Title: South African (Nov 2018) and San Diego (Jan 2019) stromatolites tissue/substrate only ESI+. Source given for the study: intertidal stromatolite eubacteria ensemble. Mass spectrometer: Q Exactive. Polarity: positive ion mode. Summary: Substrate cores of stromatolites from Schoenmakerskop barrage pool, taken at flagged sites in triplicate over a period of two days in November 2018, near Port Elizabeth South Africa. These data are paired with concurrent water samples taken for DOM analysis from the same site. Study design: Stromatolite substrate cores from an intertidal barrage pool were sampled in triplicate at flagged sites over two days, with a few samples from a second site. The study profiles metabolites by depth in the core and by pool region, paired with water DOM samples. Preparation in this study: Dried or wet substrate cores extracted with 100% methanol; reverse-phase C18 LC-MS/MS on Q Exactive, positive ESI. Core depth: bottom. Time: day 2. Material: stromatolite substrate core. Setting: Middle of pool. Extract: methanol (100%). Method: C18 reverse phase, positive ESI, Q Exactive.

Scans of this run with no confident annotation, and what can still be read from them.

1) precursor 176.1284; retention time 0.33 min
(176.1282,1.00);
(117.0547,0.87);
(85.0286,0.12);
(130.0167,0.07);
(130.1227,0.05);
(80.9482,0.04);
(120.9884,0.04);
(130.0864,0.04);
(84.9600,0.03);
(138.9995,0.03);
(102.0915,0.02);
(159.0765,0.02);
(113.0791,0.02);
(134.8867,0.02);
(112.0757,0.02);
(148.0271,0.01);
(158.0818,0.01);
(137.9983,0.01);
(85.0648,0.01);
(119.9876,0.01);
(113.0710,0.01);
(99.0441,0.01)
C8H18NO3+; most likely C8H18NO3 as [M]+. No structure assigned. (p = 0.79).
Chance of each structure for C8H18NO3 [M]+: [(2R)-2-hydroxy-4-methoxy-4-oxobutyl]-trimethylazanium, COC(=O)CC(O)C[N+](C)(C)C 0.49 | other 0.51
Peak assignments: m/z 176.1282 C8H18NO3+ precursor | m/z 130.1227 C7H16NO+ (CH2O2 lost) | m/z 130.0864 C6H12NO2+ (C2H6O lost) | m/z 117.0547 C5H9O3+ (C3H9N lost) | m/z 85.0286 C4H5O2+ (C4H13NO lost)

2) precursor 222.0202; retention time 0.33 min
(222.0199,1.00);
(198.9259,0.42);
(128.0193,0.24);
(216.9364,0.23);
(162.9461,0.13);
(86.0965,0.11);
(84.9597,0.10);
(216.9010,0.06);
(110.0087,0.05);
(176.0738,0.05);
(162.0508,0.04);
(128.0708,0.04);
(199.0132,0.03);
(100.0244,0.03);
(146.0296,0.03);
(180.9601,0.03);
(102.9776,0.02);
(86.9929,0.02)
Ion formula probably C5H13KNO4S+. This ion alone may not settle the call.

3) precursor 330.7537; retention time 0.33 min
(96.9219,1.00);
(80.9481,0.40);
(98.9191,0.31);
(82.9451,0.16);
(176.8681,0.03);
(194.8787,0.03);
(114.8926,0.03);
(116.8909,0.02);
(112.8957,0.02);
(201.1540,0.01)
Reads as inorganic or metal-containing ion. (p = 0.80)

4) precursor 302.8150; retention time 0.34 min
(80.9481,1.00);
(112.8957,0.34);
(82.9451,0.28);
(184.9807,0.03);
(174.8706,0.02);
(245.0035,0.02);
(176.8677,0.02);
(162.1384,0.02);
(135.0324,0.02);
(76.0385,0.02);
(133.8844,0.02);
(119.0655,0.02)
Reads as inorganic or metal-containing ion. (p = 0.65)

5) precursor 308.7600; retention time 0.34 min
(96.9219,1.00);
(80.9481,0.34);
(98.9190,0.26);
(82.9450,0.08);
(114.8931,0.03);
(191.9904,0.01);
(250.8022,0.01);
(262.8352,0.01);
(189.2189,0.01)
Reads as inorganic or metal-containing ion. (p = 0.80)

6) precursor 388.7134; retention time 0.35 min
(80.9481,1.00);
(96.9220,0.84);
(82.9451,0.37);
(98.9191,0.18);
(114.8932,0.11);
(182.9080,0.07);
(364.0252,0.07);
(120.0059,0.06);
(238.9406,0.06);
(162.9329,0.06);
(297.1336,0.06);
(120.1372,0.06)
Reads as inorganic or metal-containing ion. (p = 0.80)

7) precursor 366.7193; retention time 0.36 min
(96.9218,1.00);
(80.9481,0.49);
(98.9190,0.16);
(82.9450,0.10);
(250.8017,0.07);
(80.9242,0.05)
Reads as inorganic or metal-containing ion. (p = 0.80)

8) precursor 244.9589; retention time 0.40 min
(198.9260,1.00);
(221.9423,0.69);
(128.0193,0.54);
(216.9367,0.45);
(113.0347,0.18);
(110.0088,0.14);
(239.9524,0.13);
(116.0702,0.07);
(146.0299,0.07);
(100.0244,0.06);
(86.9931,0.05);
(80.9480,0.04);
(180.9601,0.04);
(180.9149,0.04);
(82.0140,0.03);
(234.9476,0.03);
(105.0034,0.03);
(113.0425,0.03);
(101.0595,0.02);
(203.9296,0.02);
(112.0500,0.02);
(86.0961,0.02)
Reads as inorganic or metal-containing ion. (p = 0.80)
